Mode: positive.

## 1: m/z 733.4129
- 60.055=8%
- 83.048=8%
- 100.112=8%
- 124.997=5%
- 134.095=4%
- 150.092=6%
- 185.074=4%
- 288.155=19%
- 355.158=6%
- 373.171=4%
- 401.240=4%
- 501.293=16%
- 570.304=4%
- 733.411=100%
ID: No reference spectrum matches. Formula: undetermined. Fragments with one fitting formula: 150.092 C9H12NO+, 100.112 C6H14N+. Eluted at 296 s.

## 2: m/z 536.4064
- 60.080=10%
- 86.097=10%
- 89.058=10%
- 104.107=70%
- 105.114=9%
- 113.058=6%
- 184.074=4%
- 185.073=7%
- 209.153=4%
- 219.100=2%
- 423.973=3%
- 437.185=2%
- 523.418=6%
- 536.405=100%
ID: Assigned ions: 104.107 C5H14NO+, 86.097 C5H12N+. Ion C28H59NO6P+, likely [M+H]+ of C28H58NO6P; structure open. Class: Glycerophospholipids. Estimated probability 0.89. Eluted at 296 s.
Possible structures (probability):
- CCCCCCCCCCCCCCCCCCC(=O)OCC(O)COP(C)(=O)OCC[N+](C)(C)C as [M]+ 0.14
- CCCCCCCCCCCCCCCCCCOCC(CP(=O)([O-])OCC[N+](C)(C)C)OC(C)=O as [M+H]+ 0.05
- other 0.81

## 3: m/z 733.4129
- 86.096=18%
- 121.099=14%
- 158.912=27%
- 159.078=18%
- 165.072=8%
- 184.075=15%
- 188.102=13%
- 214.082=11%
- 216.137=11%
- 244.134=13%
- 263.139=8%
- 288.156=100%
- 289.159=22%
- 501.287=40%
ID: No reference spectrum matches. Formula: undetermined. Fragments with one fitting formula: 86.096 C5H12N+. Eluted at 297 s.

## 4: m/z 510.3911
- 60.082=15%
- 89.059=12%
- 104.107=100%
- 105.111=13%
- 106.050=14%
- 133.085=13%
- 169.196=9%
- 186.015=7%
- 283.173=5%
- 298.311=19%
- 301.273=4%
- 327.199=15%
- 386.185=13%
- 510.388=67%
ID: Fragments: 298.311 C19H40NO+, 104.107 C5H14NO+. A weak lead: LPC O-18:0, C26H56NO6P, [M+H]+. Estimated probability 0.65. Eluted at 297 s.

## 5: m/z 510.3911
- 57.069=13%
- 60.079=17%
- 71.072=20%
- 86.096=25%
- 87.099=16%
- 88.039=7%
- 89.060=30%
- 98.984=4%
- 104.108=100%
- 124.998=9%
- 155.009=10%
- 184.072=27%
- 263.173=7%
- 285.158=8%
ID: A weak lead: LPC O-18:0, C26H56NO6P, [M+H]+. A better scan would help confirm this. Estimated probability 0.57. Eluted at 297 s.

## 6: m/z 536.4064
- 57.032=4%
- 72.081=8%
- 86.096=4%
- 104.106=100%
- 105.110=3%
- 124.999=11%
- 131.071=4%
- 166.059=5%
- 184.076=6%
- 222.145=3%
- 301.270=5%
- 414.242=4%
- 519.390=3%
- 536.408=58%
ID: The ion is C28H59NO6P+. A better scan would help confirm this. Eluted at 298 s.

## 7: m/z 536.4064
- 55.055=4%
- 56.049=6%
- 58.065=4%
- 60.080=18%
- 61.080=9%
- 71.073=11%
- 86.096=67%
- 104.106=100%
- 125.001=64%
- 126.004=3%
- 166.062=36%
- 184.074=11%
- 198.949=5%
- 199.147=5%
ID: Main product ions: 166.062 C5H13NO3P+, 125.001 C2H6O4P+, 104.106 C5H14NO+, 86.096 C5H12N+. Ion C28H59NO6P+, likely [M+H]+ of C28H58NO6P; structure open. Class: Glycerophospholipids. Estimated probability 0.90. Eluted at 298 s.
Possible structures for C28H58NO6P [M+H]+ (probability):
- CCCCCCCCCCCCCCCCCCOCC(CP(=O)([O-])OCC[N+](C)(C)C)OC(C)=O 0.06
- CCCCCCCCCCCCC=CCCCCCOCC(COP(=O)([O-])OCC[N+](C)(C)C)OC 0.05
- other 0.89

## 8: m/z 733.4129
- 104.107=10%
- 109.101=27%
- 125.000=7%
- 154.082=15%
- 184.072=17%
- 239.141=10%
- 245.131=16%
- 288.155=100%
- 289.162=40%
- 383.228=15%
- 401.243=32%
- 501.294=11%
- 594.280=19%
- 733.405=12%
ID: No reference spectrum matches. Formula: undetermined. Fragments with one fitting formula: 109.101 C8H13+, 104.107 C5H14NO+. Eluted at 298 s.

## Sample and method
Source: Tunicata
Instrument: 6545 Q-TOF LC/MS
Preparation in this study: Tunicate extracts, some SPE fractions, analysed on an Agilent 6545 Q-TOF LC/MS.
Method: Agilent 6545 Q-TOF LC/MS
Material: tunicate
Dataset: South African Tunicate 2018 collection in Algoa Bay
